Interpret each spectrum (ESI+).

{"spectrum_id": 1, "selected_ion_mz": 763.1509, "charge_state": "1+", "mz_values": [153.0182, 175.0388, 176.0467, 177.0545, 257.0439, 285.0390, 286.0469, 435.1073, 461.0863, 479.0967, 587.1178], "intensity_values": [5, 15, 29, 65, 10, 44, 34, 14, 100, 40, 68], "annotation": ["C7H5O4+", "C10H7O3+", "C10H8O3+•", "C10H9O3+", "C14H9O5+", "C15H9O6+", "C15H10O6+•", "C24H19O8+", "C25H17O9+", "C25H19O10+", "C31H23O12+ (loss of C6H8O6)"]}
Call: Likely formula C37H30O18 ([M+H]+, ion C37H31O18+). RT 6.0 min.

{"spectrum_id": 2, "selected_ion_mz": 793.1617, "charge_state": "1+", "mz_values": [64.0791, 115.8387, 176.1823, 177.0552, 218.8061, 229.8115, 287.0548, 297.0385, 315.0499, 316.0575, 354.3758, 465.1183, 491.0974, 509.1068, 617.1283], "intensity_values": [6, 6, 7, 15, 7, 8, 8, 11, 60, 21, 8, 20, 65, 24, 100], "annotation": ["", "", "", "C10H9O3+", "", "", "C15H11O6+", "C16H9O6+", "C16H11O7+", "C16H12O7+•", "", "C25H21O9+", "C26H19O10+", "C26H21O11+", "C32H25O13+ (loss of C6H8O6)"]}
Call: Ion formula probably C38H33O19+. This ion alone may not settle the call. RT 6.0 min.

{"spectrum_id": 3, "selected_ion_mz": 513.2966, "charge_state": "1+", "mz_values": [72.0815, 81.0702, 93.0706, 105.0704, 106.0005, 135.1169, 169.8681, 178.0863, 187.1484, 203.1000, 215.0272, 234.1476, 277.1541, 285.3448, 302.2114, 320.2221, 427.2211, 495.2860, 495.3578, 513.3012], "intensity_values": [25, 3, 4, 5, 4, 4, 3, 4, 15, 4, 4, 8, 15, 4, 100, 19, 7, 93, 5, 21], "annotation": ["C4H10N+", "", "C7H9+", "C8H9+", "", "", "", "", "C14H19+", "", "", "", "C15H21N2O3+", "", "C19H28NO2+", "C19H30NO3+ (loss of C10H11NO3)", "C24H31N2O5+ (loss of C5H10O)", "C29H39N2O5+ (loss of H2O)", "", "precursor"]}
Call: Ion formula probably C29H41N2O6+. RT 6.0 min.
Ranked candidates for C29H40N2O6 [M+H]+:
17% Capsimycin C, CCC1C(C)CC2C3CC4C=CC(O)=C5C(=O)NC(CCCNC(=O)C=CCC4C3C(O)C(O)C12)C5=O
83% other

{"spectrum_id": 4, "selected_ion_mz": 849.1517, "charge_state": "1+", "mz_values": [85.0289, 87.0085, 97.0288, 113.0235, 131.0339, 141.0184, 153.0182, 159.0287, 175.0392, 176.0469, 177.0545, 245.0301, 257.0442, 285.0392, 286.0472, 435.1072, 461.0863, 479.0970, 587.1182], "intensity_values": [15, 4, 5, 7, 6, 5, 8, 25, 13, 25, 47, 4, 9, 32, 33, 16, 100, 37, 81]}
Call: Low-mass fragments fit 113.0235 C5H5O3+, 85.0289 C4H5O2+. RT 6.1 min.

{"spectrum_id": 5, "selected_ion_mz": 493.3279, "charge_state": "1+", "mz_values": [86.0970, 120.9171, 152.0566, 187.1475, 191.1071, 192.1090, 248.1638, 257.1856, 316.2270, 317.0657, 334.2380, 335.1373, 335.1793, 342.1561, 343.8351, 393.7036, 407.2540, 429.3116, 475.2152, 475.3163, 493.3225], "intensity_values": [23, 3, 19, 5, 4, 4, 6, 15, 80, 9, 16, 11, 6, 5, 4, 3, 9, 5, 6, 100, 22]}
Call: Tentative formulas, best first: C27H45N2O6+ (68% of fragment height). If C27H45N2O6+: fragment formulas: 475.3163 C27H43N2O5+, 429.3116 C26H41N2O3+, 407.2540 C22H35N2O5+, 334.2380 C20H32NO3+, 316.2270 C20H30NO2+, 257.1856 C13H25N2O3+, 248.1638 C15H22NO2+, 187.1475 C14H19+, 86.0970 C5H12N+. Losses from the precursor: H2O to 475.3163. RT 6.2 min.

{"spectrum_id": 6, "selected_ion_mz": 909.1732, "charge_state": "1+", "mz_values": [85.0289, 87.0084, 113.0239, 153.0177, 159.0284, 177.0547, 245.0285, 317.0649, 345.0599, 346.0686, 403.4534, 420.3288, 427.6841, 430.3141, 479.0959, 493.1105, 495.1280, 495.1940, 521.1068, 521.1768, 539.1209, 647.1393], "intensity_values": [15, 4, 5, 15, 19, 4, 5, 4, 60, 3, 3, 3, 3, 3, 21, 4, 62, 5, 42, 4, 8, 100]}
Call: Low-mass fragments fit 113.0239 C5H5O3+, 85.0289 C4H5O2+. RT 6.2 min.

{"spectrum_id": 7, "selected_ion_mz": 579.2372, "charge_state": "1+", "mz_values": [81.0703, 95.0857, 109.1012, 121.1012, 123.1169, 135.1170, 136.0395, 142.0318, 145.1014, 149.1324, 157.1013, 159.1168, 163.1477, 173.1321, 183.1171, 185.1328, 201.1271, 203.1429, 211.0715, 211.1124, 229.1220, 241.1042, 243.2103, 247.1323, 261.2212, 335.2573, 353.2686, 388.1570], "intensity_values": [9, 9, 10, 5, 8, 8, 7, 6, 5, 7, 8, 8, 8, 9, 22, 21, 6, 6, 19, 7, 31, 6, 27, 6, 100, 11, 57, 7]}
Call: Low-mass fragments fit 173.1321 C13H17+, 163.1477 C12H19+, 159.1168 C12H15+, 157.1013 C12H13+, 149.1324 C11H17+, 145.1014 C11H13+, 135.1170 C10H15+, 123.1169 C9H15+, 121.1012 C9H13+, 109.1012 C8H13+, 95.0857 C7H11+, 81.0703 C6H9+. RT 6.3 min.

{"spectrum_id": 8, "selected_ion_mz": 561.2728, "charge_state": "1+", "mz_values": [57.0343, 67.0549, 69.0342, 73.0289, 79.0548, 81.0705, 85.0290, 93.0703, 95.0861, 107.0857, 109.0286, 109.1012, 111.0446, 121.1015, 123.1168, 127.0393, 132.9951, 133.1008, 135.1170, 147.1166, 149.1327, 153.0189, 191.0005, 261.2212, 335.2592, 367.1165, 385.1281, 561.2719], "intensity_values": [9, 19, 8, 30, 12, 31, 19, 15, 27, 15, 22, 25, 23, 14, 14, 32, 14, 10, 16, 9, 8, 22, 24, 31, 29, 27, 100, 59], "annotation": ["C3H5O+", "C5H7+", "C4H5O+", "C3H5O2+", "C6H7+", "C6H9+", "C4H5O2+", "C7H9+", "C7H11+", "C8H11+", "C6H5O2+", "C8H13+", "C6H7O2+", "C9H13+", "C9H15+", "C6H7O3+", "C4H5O3S+", "C10H13+", "C10H15+", "C11H15+", "C11H17+", "C7H5O4+", "C6H7O5S+", "C18H29O+", "C21H35O3+", "", "", "precursor"]}
Call: Ion formula probably C27H45O10S+. This scan alone may not settle the call. RT 6.3 min.

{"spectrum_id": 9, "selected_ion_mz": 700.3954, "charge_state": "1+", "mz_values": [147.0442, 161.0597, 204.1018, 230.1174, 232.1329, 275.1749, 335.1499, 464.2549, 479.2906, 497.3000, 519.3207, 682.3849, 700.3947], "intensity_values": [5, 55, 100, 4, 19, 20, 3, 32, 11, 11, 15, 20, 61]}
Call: Tentative formulas, best first: C41H54N3O7+ (98% of fragment height). Losses from the precursor: H2O to 682.3849. RT 6.3 min.

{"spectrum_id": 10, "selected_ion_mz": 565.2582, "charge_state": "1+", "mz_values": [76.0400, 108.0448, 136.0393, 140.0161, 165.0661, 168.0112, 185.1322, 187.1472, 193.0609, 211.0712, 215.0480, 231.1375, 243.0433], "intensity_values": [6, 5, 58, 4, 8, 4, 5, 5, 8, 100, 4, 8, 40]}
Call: Tentative formulas, best first: C28H41N2O8S+ (92% of fragment height). Low-mass fragments fit 108.0448 C6H6NO+, 76.0400 C2H6NO2+. RT 6.4 min.

{"spectrum_id": 11, "selected_ion_mz": 580.3329, "mz_values": [81.0704, 85.0288, 95.0860, 97.0288, 105.0185, 109.0288, 109.1015, 121.1012, 123.1169, 127.0391, 137.1326, 145.0497, 147.1165, 161.1324, 211.0720, 231.0503, 243.2113, 244.2137, 261.2212, 262.2251, 279.2318, 297.2422, 315.2538, 347.2223, 354.2713, 365.2323, 383.2426, 545.2949], "intensity_values": [15, 17, 15, 6, 8, 10, 15, 6, 11, 29, 6, 11, 8, 10, 7, 13, 21, 8, 33, 28, 100, 53, 12, 7, 24, 10, 29, 38], "annotation": ["C6H9+", "C4H5O2+", "C7H11+", "C5H5O2+", "C3H5O4+", "C6H5O2+", "C8H13+", "C9H13+", "C9H15+", "C6H7O3+", "C10H17+", "C6H9O4+", "C11H15+", "C12H17+", "", "C9H11O7+", "C18H27+", "", "C18H29O+", "", "C18H31O2+", "C18H33O3+", "C18H35O4+", "", "", "", "C21H35O6+ (loss of C6H15NO6)", "C27H45O11+ (loss of H2O + NH3)"]}
Call: Ion formula probably C27H50NO12+. RT 6.5 min.

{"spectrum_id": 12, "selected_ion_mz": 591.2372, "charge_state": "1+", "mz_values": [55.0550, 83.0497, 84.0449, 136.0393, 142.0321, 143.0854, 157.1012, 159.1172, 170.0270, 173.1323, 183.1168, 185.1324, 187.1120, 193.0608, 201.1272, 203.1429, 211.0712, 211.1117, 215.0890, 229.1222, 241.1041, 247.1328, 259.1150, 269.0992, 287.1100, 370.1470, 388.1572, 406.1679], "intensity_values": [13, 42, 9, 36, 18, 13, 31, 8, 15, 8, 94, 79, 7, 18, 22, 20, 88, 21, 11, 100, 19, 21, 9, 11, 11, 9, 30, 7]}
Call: Tentative formulas, best first: C29H39N2O9S+ (100% of fragment height). Losses from the precursor: C8H13NO5 to 388.1572. Low-mass fragments fit 173.1323 C13H17+, 159.1172 C12H15+, 157.1012 C12H13+, 143.0854 C11H11+, 84.0449 C4H6NO+, 83.0497 C5H7O+, 55.0550 C4H7+. RT 6.6 min.

{"spectrum_id": 13, "selected_ion_mz": 563.2825, "charge_state": "1+", "mz_values": [144.9574, 240.7404, 301.0704, 423.2364, 448.8179, 545.2678, 563.2830], "intensity_values": [4, 5, 35, 39, 4, 6, 100], "annotation": ["", "", "C16H13O6+", "", "", "", "precursor"]}
Call: Ion formula probably C28H44NaO10+. RT 6.6 min.

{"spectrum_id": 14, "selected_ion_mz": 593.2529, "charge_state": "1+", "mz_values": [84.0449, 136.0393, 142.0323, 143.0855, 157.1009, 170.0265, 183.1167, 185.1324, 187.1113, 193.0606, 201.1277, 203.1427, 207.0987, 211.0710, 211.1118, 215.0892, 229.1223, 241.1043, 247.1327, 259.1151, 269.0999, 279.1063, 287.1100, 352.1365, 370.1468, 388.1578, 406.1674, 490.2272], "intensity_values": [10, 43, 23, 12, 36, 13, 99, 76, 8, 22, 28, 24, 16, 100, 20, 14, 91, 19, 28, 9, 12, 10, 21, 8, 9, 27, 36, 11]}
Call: Low-mass fragments fit 157.1009 C12H13+, 143.0855 C11H11+, 84.0449 C4H6NO+. RT 6.6 min.

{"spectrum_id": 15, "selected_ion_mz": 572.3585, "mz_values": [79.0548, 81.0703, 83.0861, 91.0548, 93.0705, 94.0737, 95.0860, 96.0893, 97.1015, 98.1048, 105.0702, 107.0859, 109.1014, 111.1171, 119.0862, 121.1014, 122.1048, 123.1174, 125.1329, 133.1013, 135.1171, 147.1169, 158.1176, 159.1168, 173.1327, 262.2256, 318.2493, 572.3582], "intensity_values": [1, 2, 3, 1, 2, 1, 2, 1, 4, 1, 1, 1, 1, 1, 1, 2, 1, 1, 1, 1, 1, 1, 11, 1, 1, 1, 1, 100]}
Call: Tentative formulas, best first: C33H50NO7+ (90% of fragment height). Top candidate: [M+H]+ of C33H49NO7. If C33H50NO7+: main product ions: 173.1327 C13H17+, 159.1168 C12H15+, 158.1176 C8H16NO2+, 147.1169 C11H15+, 135.1171 C10H15+, 133.1013 C10H13+, 125.1329 C9H17+, 123.1174 C9H15+, 121.1014 C9H13+, 119.0862 C9H11+, 111.1171 C8H15+, 109.1014 C8H13+, 107.0859 C8H11+, 105.0702 C8H9+, 97.1015 C7H13+, 95.0860 C7H11+, 93.0705 C7H9+, 91.0548 C7H7+, 83.0861 C6H11+, 81.0703 C6H9+, 79.0548 C6H7+. RT 6.7 min.

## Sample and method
Organism or sample type: Tanacetum parthenium
Mass spectrometer: Orbitrap Fusion
Material: leaf
Setting: botanical garden, adult live plants
Title: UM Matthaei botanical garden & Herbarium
